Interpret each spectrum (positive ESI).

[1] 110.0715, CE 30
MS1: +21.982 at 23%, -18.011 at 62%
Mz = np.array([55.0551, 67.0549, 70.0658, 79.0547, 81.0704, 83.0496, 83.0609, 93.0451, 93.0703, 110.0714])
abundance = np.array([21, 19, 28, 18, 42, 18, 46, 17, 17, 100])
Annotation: The ion is C5H8N3+. Possibly formed in the source. RT 9.3 min.

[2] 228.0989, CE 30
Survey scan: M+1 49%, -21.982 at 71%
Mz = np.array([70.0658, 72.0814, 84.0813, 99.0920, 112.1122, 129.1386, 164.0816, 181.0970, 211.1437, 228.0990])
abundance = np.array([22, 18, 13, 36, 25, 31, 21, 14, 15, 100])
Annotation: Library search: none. No formula scored well. Fragments with one fitting formula: 99.0920 C5H11N2+, 84.0813 C5H10N+, 72.0814 C4H10N+, 70.0658 C4H8N+. RT 9.7 min.

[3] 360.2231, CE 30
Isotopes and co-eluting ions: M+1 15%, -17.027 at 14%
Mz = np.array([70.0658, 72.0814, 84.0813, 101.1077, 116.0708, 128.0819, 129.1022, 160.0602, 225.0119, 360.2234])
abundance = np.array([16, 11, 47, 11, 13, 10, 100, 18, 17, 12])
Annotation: [M+H]+ of C15H29N5O5; a weak lead is Lys-Val-Asn, CC(C)C(NC(=O)C(N)CCCCN)C(=O)NC(CC(N)=O)C(=O)O or something close to it. RT 9.2 min.
Peaks:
- m/z 360.2234 C15H30N5O5+ (precursor)
- m/z 160.0602 C6H10NO4+
- m/z 129.1022 C6H13N2O+
- m/z 128.0819 C5H10N3O+
- m/z 116.0708 C5H10NO2+
- m/z 101.1077 C5H13N2+
- m/z 84.0813 C5H10N+
- m/z 72.0814 C4H10N+
- m/z 70.0658 C4H8N+
Structure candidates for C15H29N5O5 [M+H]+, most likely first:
- Lys-Val-Asn, CC(C)C(NC(=O)C(N)CCCCN)C(=O)NC(CC(N)=O)C(=O)O, p=0.18
- other, p=0.82

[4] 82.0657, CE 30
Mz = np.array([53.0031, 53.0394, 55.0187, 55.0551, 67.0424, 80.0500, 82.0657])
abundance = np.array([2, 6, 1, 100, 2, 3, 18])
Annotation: Tentative composition C5H8N+. RT 9.8 min.
Peaks:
- m/z 82.0657 C5H8N+ (precursor)
- m/z 55.0551 C4H7+ (loss of HCN)
- m/z 53.0394 C4H5+ (loss of CH3N)

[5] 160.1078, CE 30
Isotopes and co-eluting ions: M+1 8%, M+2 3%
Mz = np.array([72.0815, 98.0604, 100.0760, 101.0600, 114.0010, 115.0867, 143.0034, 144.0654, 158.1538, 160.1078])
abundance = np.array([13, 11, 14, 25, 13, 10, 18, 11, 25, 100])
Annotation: Likely formula C6H13N3O2 ([M+H]+, ion C6H14N3O2+). RT 9.4 min.
Peaks:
- m/z 160.1078 C6H14N3O2+ (precursor)
- m/z 115.0867 C5H11N2O+ (loss of CH3NO)
- m/z 101.0600 C5H9O2+ (loss of CH5N3)
- m/z 100.0760 C5H10NO+ (loss of CH4N2O)
- m/z 98.0604 C5H8NO+ (loss of CH6N2O)
- m/z 72.0815 C4H10N+ (loss of C2H4N2O2)

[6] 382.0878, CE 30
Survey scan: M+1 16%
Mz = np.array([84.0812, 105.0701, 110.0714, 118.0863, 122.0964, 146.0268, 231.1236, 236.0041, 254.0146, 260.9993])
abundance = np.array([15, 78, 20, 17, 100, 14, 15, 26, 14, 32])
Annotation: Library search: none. Formula candidates: C16H20N3O4S2+ (92% of fragment height). Fragments with one fitting formula: 122.0964 C8H12N+, 118.0863 C5H12NO2+, 105.0701 C8H9+, 84.0812 C5H10N+. RT 9.3 min.

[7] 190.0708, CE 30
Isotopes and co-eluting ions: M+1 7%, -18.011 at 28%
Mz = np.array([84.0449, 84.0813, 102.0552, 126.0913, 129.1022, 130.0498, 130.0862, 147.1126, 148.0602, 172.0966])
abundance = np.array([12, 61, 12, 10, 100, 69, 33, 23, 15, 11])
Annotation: Likely formula C7H11NO5 ([M+H]+, ion C7H12NO5+). RT 9.3 min.
Peaks:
- m/z 148.0602 C5H10NO4+ (loss of C2H2O)
- m/z 130.0498 C5H8NO3+ (loss of C2H4O2)
- m/z 102.0552 C4H8NO2+ (loss of C3H4O3)
- m/z 84.0813 C5H10N+ (loss of C2H2O5)
- m/z 84.0449 C4H6NO+ (loss of C3H6O4)
Structure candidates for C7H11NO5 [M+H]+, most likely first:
- N-acetyl-dl-glutamic acid, CC(=O)NC(CCC(=O)O)C(=O)O, p=0.48
- other, p=0.52

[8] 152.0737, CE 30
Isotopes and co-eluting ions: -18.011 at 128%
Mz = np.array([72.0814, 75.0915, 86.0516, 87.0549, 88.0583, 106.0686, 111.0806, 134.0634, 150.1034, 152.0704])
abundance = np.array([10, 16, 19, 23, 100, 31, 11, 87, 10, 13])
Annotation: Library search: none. No formula scored well. Neutral losses: H2O to 134.0634, CH2O2 to 106.0686, CH2O2 + H2O to 88.0583. Fragments with one fitting formula: 75.0915 C3H11N2+, 72.0814 C4H10N+. RT 9.3 min.

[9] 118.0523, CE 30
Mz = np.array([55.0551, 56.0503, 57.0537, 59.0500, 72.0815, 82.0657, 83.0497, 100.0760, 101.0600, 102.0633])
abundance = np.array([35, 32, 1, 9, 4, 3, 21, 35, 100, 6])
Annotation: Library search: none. No formula scored well. Fragments with one fitting formula: 59.0500 C3H7O+, 56.0503 C3H6N+, 55.0551 C4H7+. The spectrum may be mixed. RT 9.8 min.

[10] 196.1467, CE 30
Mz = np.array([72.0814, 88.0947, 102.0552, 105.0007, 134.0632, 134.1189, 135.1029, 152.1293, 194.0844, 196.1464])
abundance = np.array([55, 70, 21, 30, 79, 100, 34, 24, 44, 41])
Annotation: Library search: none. No formula scored well. Fragments with one fitting formula: 72.0814 C4H10N+. RT 9.3 min.

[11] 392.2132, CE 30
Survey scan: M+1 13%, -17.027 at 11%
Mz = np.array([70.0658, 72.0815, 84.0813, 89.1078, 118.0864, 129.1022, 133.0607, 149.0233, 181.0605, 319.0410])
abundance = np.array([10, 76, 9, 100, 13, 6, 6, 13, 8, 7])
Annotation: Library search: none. Formula candidates: C15H30N5O7+ (86% of fragment height). Fragments with one fitting formula: 118.0864 C5H12NO2+, 89.1078 C4H13N2+, 84.0813 C5H10N+, 72.0815 C4H10N+, 70.0658 C4H8N+. RT 9.4 min.

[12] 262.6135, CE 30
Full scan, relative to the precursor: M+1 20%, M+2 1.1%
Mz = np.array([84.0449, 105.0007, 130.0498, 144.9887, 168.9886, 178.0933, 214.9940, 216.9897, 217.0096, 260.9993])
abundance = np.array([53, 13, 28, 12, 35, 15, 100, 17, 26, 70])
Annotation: Likely multiply charged ion. Another ion of the same compound would help confirm this. RT 9.3 min.

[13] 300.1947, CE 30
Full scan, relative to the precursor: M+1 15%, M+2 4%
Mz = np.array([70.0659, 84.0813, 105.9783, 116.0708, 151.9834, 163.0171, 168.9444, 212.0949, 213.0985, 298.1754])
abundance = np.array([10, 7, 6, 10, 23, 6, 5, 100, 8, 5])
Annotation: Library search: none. No formula scored well. Fragments with one fitting formula: 116.0708 C5H10NO2+, 84.0813 C5H10N+, 70.0659 C4H8N+. RT 9.1 min.

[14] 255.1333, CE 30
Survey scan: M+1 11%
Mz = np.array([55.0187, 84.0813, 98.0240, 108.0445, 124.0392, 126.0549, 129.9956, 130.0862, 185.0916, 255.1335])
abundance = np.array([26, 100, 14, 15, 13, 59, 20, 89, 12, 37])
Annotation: Tentative composition C12H19N2O4+. RT 9.8 min.
Peaks:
- m/z 255.1335 C12H19N2O4+ (precursor)
- m/z 185.0916 C8H13N2O3+ (loss of C4H6O)
- m/z 130.0862 C6H12NO2+ (loss of C6H7NO2)
- m/z 126.0549 C6H8NO2+ (loss of C6H11NO2)
- m/z 124.0392 C6H6NO2+ (loss of C6H13NO2)
- m/z 108.0445 C6H6NO+ (loss of C6H13NO3)
- m/z 98.0240 C4H4NO2+ (loss of C8H15NO2)
- m/z 84.0813 C5H10N+ (loss of C7H9NO4)
- m/z 55.0187 C3H3O+
Structure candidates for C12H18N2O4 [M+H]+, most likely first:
- Pyridosine, Cc1cc(=O)c(O)cn1CCCCC(N)C(=O)O, p=0.20
- other, p=0.80

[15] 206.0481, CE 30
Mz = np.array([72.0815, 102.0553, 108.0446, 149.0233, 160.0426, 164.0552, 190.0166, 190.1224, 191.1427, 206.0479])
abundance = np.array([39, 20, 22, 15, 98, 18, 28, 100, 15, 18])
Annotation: Likely formula C7H11NO4S ([M+H]+, ion C7H12NO4S+). RT 9.4 min.
Peaks:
- m/z 206.0479 C7H12NO4S+ (precursor)
- m/z 190.0166 C6H8NO4S+ (loss of CH4)
- m/z 160.0426 C6H10NO2S+ (loss of CH2O2)
- m/z 108.0446 C6H6NO+ (loss of CH6O3S)
- m/z 102.0553 C4H8NO2+ (loss of C3H4O2S)
- m/z 72.0815 C4H10N+ (loss of C3H2O4S)

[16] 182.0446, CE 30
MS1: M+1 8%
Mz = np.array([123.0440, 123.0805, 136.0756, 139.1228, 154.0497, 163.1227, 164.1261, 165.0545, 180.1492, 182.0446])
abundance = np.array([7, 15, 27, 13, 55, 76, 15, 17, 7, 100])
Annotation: Tentative composition C8H8NO4+. The call may need more than this one scan. Some main peaks are unassigned, so the spectrum may be mixed. RT 9.9 min.

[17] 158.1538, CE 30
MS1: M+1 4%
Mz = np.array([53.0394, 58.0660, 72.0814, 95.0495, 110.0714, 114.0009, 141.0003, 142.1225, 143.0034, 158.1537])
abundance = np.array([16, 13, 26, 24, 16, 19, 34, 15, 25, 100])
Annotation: Likely formula C9H19NO ([M+H]+, ion C9H20NO+). RT 9.3 min.

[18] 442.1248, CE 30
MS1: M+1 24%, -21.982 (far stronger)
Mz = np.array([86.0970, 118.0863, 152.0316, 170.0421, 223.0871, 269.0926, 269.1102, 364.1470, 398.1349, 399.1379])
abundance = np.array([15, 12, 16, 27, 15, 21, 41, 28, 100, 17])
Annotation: Likely formula C16H25N3O8S ([M+Na]+, ion C16H25N3NaO8S+). Another ion of the same compound would help confirm this. RT 9.9 min.
Peaks:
- m/z 398.1349 C15H25N3NaO6S+ (loss of CO2)
- m/z 364.1470 C15H23N3NaO6+ (loss of CH2O2S)
- m/z 170.0421 C5H9NNaO4+
- m/z 152.0316 C5H7NNaO3+
- m/z 118.0863 C5H12NO2+
- m/z 86.0970 C5H12N+

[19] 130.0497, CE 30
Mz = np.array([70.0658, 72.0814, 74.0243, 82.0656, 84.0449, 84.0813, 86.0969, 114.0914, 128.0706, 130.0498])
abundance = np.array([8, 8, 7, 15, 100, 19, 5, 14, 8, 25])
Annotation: Likely formula C5H7NO3 ([M+H]+, ion C5H8NO3+). RT 9.8 min.
Peaks:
- m/z 130.0498 C5H8NO3+ (precursor)
- m/z 84.0449 C4H6NO+ (loss of CH2O2)
- m/z 74.0243 C2H4NO2+ (loss of C3H4O)
Structure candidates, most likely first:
- Pyroglutamic acid, O=C1CCC(C(=O)O)N1 as [M+H]+, p=0.16
- 4-hydroxy-2,3-dihydro-1H-pyrrole-2-carboxylic acid, O=C(O)C1CC(O)=CN1 as [M+H]+, p=0.08
- 3,4-dihydro-2H-1,4-oxazine-3-carboxylic acid, O=C(O)C1COC=CN1 as [M+H]+, p=0.05
- glutamic acid, NC(CCC(=O)O)C(=O)O as [M+H-H2O]+, p=0.05
- other, p=0.66

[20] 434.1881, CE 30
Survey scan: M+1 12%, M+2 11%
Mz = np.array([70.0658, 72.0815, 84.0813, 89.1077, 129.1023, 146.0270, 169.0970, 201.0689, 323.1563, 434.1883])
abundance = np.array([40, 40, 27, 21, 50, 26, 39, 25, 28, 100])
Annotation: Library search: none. Formula candidates: C17H32N5O4S2+ (100% of fragment height). Fragments with one fitting formula: 89.1077 C4H13N2+, 84.0813 C5H10N+, 72.0815 C4H10N+, 70.0658 C4H8N+. RT 9.2 min.

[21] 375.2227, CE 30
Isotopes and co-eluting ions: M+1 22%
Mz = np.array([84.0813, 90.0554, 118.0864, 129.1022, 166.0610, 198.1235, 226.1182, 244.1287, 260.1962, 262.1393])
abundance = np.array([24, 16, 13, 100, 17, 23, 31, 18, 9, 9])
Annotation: [M+H]+ of C16H30N4O6; a weak lead is Asp-Lys-Leu, CC(C)CC(NC(=O)C(CCCCN)NC(=O)C(N)CC(=O)O)C(=O)O or something close to it. RT 9.4 min.
Peaks:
- m/z 262.1393 C10H20N3O5+ (loss of C6H11NO)
- m/z 260.1962 C12H26N3O3+ (loss of C4H5NO3)
- m/z 244.1287 C10H18N3O4+ (loss of C6H13NO2)
- m/z 226.1182 C10H16N3O3+ (loss of C6H15NO3)
- m/z 198.1235 C9H16N3O2+ (loss of C7H15NO4)
- m/z 166.0610 C7H8N3O2+
- m/z 129.1022 C6H13N2O+
- m/z 118.0864 C5H12NO2+
- m/z 90.0554 C3H8NO2+
- m/z 84.0813 C5H10N+

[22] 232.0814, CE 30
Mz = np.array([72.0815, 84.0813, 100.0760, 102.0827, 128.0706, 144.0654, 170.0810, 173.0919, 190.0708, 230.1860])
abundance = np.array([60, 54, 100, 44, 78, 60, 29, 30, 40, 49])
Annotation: Tentative composition C9H14NO6+. The spectrum may be mixed. RT 9.2 min.
Peaks:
- m/z 190.0708 C7H12NO5+ (loss of C2H2O)
- m/z 170.0810 C8H12NO3+ (loss of CH2O3)
- m/z 144.0654 C6H10NO3+ (loss of C3H4O3)
- m/z 128.0706 C6H10NO2+ (loss of C3H4O4)
- m/z 100.0760 C5H10NO+ (loss of C4H4O5)
- m/z 84.0813 C5H10N+ (loss of C4H4O6)
- m/z 72.0815 C4H10N+ (loss of C5H4O6)

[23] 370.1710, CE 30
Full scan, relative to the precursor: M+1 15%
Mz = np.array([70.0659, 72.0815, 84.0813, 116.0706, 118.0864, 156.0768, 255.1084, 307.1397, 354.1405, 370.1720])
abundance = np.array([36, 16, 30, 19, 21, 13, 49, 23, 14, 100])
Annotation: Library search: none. Formula candidates: C15H24N5O6+ (96% of fragment height). Fragments with one fitting formula: 156.0768 C6H10N3O2+, 118.0864 C5H12NO2+, 116.0706 C5H10NO2+, 84.0813 C5H10N+, 72.0815 C4H10N+, 70.0659 C4H8N+. RT 9.4 min.

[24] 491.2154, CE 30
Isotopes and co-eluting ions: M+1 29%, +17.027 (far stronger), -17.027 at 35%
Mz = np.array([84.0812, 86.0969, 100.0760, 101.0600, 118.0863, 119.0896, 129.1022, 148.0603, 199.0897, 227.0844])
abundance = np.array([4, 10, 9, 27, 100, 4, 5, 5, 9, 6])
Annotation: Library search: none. Formula candidates: C26H33F2N2O3S+ (100% of fragment height). Fragments with one fitting formula: 118.0863 C5H12NO2+, 101.0600 C5H9O2+, 100.0760 C5H10NO+, 86.0969 C5H12N+. RT 9.7 min.

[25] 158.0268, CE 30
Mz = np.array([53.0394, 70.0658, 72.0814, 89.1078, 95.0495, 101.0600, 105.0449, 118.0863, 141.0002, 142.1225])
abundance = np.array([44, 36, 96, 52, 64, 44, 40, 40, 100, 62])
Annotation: Tentatively Benzenesulfonamide, NS(=O)(=O)c1ccccc1 (C6H7NO2S, [M+H]+). Some main peaks are unassigned, so the spectrum may be mixed. The spectrum may be mixed. RT 9.8 min.

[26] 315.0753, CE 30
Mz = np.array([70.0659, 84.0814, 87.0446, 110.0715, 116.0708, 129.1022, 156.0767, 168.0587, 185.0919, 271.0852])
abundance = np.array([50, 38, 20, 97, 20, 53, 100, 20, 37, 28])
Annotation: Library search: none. Formula candidates: C11H15N4O5S+ (89% of fragment height). Fragments with one fitting formula: 156.0767 C6H10N3O2+, 116.0708 C5H10NO2+, 87.0446 C4H7O2+, 84.0814 C5H10N+, 70.0659 C4H8N+. The spectrum may be mixed. RT 9.1 min.

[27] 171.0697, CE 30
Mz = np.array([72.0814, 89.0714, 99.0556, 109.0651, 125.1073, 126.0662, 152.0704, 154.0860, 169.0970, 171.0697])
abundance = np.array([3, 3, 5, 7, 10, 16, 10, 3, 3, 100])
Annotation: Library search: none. No formula scored well. The spectrum may be mixed. RT 9.6 min.

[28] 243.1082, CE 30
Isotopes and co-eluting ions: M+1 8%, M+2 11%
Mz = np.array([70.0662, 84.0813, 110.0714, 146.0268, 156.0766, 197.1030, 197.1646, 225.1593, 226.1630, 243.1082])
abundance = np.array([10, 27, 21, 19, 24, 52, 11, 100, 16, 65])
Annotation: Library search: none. No formula scored well. Neutral losses: CH2O2 to 197.1030. Fragments with one fitting formula: 156.0766 C6H10N3O2+, 84.0813 C5H10N+. RT 9.8 min.

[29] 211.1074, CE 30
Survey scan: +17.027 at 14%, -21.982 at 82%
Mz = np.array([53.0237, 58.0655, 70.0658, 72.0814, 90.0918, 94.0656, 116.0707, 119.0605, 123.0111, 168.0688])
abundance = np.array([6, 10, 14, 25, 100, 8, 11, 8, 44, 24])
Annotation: Tentative composition C10H15N2O3+. The call may need more than this one scan. RT 9.5 min.
Peaks:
- m/z 119.0605 C7H7N2+ (loss of C3H8O3)
- m/z 116.0707 C5H10NO2+ (loss of C5H5NO)
- m/z 94.0656 C6H8N+ (loss of C4H7NO3)
- m/z 90.0918 C4H12NO+ (loss of C6H3NO2)
- m/z 72.0814 C4H10N+ (loss of C6H5NO3)
- m/z 70.0658 C4H8N+ (loss of C6H7NO3)
- m/z 58.0655 C3H8N+ (loss of C7H7NO3)

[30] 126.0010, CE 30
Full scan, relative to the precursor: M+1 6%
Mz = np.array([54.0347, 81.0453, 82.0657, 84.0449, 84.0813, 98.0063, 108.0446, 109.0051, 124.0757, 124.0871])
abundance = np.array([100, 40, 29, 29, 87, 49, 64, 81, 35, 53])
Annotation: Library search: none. No formula scored well. Neutral losses: CO to 98.0063. Fragments with one fitting formula: 54.0347 C3H4N+. RT 9.2 min.

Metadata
Species: Mus musculus gut microbiota
Mass spectrometer: Thermo Q Exactive Orbitrap
Method: HILIC positive mode
Material: culture medium of fecal microbiota
Time: 24 h
Dose: 4 g/L
Treatment: 13C-cellulose
Sample: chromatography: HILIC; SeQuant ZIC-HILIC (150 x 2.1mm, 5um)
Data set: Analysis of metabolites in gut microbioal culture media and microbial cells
